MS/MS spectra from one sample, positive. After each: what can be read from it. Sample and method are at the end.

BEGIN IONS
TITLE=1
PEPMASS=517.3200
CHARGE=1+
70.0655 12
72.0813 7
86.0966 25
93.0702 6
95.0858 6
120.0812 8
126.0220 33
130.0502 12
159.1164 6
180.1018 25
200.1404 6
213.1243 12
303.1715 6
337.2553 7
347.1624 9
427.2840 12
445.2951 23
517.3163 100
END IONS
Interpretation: Mass differences fit C6H12O6 to 337.2553. Fragments with one fitting formula: 159.1164 C12H15+, 130.0502 C5H8NO3+, 120.0812 C8H10N+, 95.0858 C7H11+, 93.0702 C7H9+, 86.0966 C5H12N+, 72.0813 C4H10N+, 70.0655 C4H8N+. tR 3.2 min.

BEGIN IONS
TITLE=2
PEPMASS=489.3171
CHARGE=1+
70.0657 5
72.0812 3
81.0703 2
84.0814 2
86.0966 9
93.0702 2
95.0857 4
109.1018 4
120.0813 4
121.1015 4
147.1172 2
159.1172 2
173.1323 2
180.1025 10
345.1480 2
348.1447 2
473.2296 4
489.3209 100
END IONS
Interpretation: Fragments with one fitting formula: 173.1323 C13H17+, 159.1172 C12H15+, 147.1172 C11H15+, 121.1015 C9H13+, 120.0813 C8H10N+, 109.1018 C8H13+, 95.0857 C7H11+, 93.0702 C7H9+, 86.0966 C5H12N+, 84.0814 C5H10N+, 81.0703 C6H9+, 72.0812 C4H10N+, 70.0657 C4H8N+. Candidate ion formulas, none certain: C24H45N2O8+ (score 0.12, explains 80%). tR 3.2 min.

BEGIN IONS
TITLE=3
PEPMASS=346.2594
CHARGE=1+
60.0449 100 C2H6NO+
85.0650 7 C5H9O+
99.0804 4
139.1118 5 C9H15O+
142.1227 6 C8H16NO+
155.1069 5 C9H15O2+
160.1334 12 C8H18NO2+
173.1178 11 C9H17O3+
196.1335 5
202.0840 7
211.1326 6
232.1542 6 C11H22NO4+
265.1953 9
283.1694 5
283.2052 13
311.1980 12
329.2108 20
346.2590 20 C18H36NO5+ precursor
END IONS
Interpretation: Best ion formula, uncertain: C18H36NO5+. A better scan would help confirm this. (p = 0.86). tR 3.2 min.

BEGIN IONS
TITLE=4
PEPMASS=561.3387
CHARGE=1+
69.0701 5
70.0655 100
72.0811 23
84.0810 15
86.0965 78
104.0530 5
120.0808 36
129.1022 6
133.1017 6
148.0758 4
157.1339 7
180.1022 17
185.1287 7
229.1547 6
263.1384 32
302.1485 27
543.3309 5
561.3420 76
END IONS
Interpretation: Fragments with one fitting formula: 133.1017 C10H13+, 120.0808 C8H10N+, 86.0965 C5H12N+, 84.0810 C5H10N+, 72.0811 C4H10N+, 70.0655 C4H8N+, 69.0701 C5H9+. Candidate ion formulas, none certain: C27H49N2O10+ (score 0.48, explains 92%). tR 3.2 min.

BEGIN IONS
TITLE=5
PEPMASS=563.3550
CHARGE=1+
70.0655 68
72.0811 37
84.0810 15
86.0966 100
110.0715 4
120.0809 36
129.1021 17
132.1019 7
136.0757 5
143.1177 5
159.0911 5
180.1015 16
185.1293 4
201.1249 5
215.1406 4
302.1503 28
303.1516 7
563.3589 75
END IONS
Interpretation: Fragments with one fitting formula: 120.0809 C8H10N+, 86.0966 C5H12N+, 84.0810 C5H10N+, 72.0811 C4H10N+, 70.0655 C4H8N+. Candidate ion formulas, none certain: C27H51N2O10+ (score 0.10, explains 89%). tR 3.2 min.

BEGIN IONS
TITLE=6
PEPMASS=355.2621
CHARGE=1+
81.0701 15 C6H9+
95.0857 15 C7H11+
99.0444 12 C5H7O2+
105.0699 12 C8H9+
107.0857 8 C8H11+
119.0859 11 C9H11+
126.0916 8
133.1010 10 C10H13+
145.1011 11 C11H13+
147.1171 13 C11H15+
159.1170 11 C12H15+
161.0970 11 C11H13O+
199.1483 8 C15H19+
229.1222 14 C15H17O2+
241.0535 13
247.1330 100
255.2100 11 C19H27+
355.2632 51 C24H35O2+ precursor
END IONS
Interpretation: Ion formula C24H35O2+; adduct and structure open. Likely class: Steroids and steroid derivatives. (p = 0.91). tR 3.3 min.
Candidates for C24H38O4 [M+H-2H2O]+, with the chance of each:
  12alpha-hydroxy-3-oxo-5beta-cholan-24-oate, CC(CCC(=O)O)C1CCC2C3CCC4CC(=O)CCC4(C)C3CC(O)C12C (0.07)
  CC(CCC(=O)O)C1CCC2C3CC(=O)C4CC(O)CCC4(C)C3CCC12C (0.06)
  not listed (0.87)

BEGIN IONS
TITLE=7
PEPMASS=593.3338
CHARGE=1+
81.0701 9 C6H9+
83.0858 8 C6H11+
86.0966 5 C5H12N+
124.0758 8 C7H10NO+
126.0914 9 C7H12NO+
166.0864 30 C9H12NO2+
178.0864 5 C10H12NO2+
180.1022 15 C10H14NO2+
301.1549 6 C17H21N2O3+
343.1656 6 C19H23N2O4+
344.1728 17 C19H24N2O4+•
345.1812 100 C19H25N2O4+
346.1844 20
468.2495 50 C26H34N3O5+
469.2531 15
470.2652 19 C26H36N3O5+
471.2686 6
593.3337 60 C33H45N4O6+ precursor
END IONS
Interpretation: [M+H]+ of C33H44N4O6; best candidate, uncertain: Urobilinogen, CCC1=C(C)C(Cc2[nH]c(Cc3[nH]c(CC4NC(=O)C(C)=C4CC)c(C)c3CCC(=O)O)c(CCC(=O)O)c2C)NC1=O. Likely class: Tetrapyrroles and derivatives. (p = 0.53). tR 3.2 min.
Candidates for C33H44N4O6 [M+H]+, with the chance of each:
  Urobilinogen, CCC1=C(C)C(Cc2[nH]c(Cc3[nH]c(CC4NC(=O)C(C)=C4CC)c(C)c3CCC(=O)O)c(CCC(=O)O)c2C)NC1=O (0.53)
  not listed (0.47)

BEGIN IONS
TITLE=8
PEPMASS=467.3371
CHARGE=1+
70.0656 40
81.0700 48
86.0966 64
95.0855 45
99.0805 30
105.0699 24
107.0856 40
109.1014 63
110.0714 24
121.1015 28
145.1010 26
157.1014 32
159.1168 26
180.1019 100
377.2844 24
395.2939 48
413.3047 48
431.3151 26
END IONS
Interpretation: Mass differences fit 2 H2O to 431.3151, 3 H2O to 413.3047. Fragments with one fitting formula: 159.1168 C12H15+, 157.1014 C12H13+, 145.1010 C11H13+, 121.1015 C9H13+, 109.1014 C8H13+, 107.0856 C8H11+, 105.0699 C8H9+, 95.0855 C7H11+, 86.0966 C5H12N+, 81.0700 C6H9+, 70.0656 C4H8N+. tR 3.2 min.

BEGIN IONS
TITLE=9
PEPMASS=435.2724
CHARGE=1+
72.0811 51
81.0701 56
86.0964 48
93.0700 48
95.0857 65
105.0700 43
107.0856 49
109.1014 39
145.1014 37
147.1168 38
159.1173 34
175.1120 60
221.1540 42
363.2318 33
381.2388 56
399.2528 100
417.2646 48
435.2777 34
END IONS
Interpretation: Mass differences fit 2 H2O to 399.2528. Fragments with one fitting formula: 159.1173 C12H15+, 147.1168 C11H15+, 145.1014 C11H13+, 109.1014 C8H13+, 107.0856 C8H11+, 105.0700 C8H9+, 95.0857 C7H11+, 93.0700 C7H9+, 86.0964 C5H12N+, 81.0701 C6H9+, 72.0811 C4H10N+. tR 3.2 min.

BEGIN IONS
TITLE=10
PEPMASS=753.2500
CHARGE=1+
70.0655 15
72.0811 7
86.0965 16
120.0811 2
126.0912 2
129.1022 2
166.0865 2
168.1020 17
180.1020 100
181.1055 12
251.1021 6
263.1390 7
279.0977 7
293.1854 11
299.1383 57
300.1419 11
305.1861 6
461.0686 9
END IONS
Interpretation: Fragments with one fitting formula: 86.0965 C5H12N+, 72.0811 C4H10N+, 70.0655 C4H8N+. tR 3.2 min.

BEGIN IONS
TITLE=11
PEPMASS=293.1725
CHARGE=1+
95.0856 11 C7H11+
107.0492 35 C7H7O+
108.0811 6
109.1014 7 C8H13+
121.0649 11 C8H9O+
121.1014 7 C9H13+
147.0805 10 C10H11O+
151.1120 9 C10H15O+
168.1019 17
173.0961 9 C12H13O+
201.1637 15 C15H21+ (loss of C2H4O4)
211.1483 7 C16H19+ (loss of CH6O4)
229.1589 100 C16H21O+ (loss of CH2O2 + H2O)
230.1619 19
253.1452 8 C14H21O4+ (loss of C3H4)
275.1646 31 C17H23O3+ (loss of H2O)
275.2007 8
293.1746 36 C17H25O4+ precursor
END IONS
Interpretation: Best ion formula, uncertain: C17H25O4+. (p = 0.80). tR 3.3 min.

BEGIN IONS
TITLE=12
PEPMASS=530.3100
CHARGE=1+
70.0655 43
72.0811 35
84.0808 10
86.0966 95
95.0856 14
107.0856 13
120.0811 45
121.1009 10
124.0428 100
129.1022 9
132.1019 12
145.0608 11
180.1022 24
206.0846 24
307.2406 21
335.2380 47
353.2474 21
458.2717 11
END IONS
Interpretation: Fragments with one fitting formula: 121.1009 C9H13+, 120.0811 C8H10N+, 107.0856 C8H11+, 95.0856 C7H11+, 86.0966 C5H12N+, 84.0808 C5H10N+, 72.0811 C4H10N+, 70.0655 C4H8N+. tR 3.2 min.

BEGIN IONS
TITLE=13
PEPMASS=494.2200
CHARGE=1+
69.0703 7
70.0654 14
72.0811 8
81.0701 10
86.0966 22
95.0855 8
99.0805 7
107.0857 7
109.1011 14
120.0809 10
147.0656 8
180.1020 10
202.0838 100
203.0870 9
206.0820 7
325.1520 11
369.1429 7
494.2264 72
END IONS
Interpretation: Fragments with one fitting formula: 120.0809 C8H10N+, 109.1011 C8H13+, 107.0857 C8H11+, 95.0855 C7H11+, 86.0966 C5H12N+, 81.0701 C6H9+, 72.0811 C4H10N+, 70.0654 C4H8N+, 69.0703 C5H9+. Candidate ion formulas, none certain: C28H32NO7+ (score 0.13, explains 96%); C21H36NO12+ (score 0.12, explains 96%). tR 3.2 min.

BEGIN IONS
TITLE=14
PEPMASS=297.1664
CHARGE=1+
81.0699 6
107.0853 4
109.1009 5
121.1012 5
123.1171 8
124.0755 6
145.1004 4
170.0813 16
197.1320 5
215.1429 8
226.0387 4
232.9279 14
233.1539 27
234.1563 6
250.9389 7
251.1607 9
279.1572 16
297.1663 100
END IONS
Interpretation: Best ion formula, uncertain: C14H26NaO5+. A better scan would help confirm this. tR 3.2 min.

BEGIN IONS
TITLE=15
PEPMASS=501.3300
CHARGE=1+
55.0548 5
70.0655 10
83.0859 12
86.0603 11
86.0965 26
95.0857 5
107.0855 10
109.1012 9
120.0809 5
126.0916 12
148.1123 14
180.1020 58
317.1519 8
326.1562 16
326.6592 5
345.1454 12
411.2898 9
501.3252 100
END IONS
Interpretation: Fragments with one fitting formula: 148.1123 C10H14N+, 120.0809 C8H10N+, 109.1012 C8H13+, 107.0855 C8H11+, 95.0857 C7H11+, 86.0965 C5H12N+, 86.0603 C4H8NO+, 83.0859 C6H11+, 70.0655 C4H8N+, 55.0548 C4H7+. tR 3.3 min.

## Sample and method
Source: Rattus norvegicus
MS platform: Q Exactive
Sample metadata: material: feces
Dataset: ONR RatStudy
MassIVE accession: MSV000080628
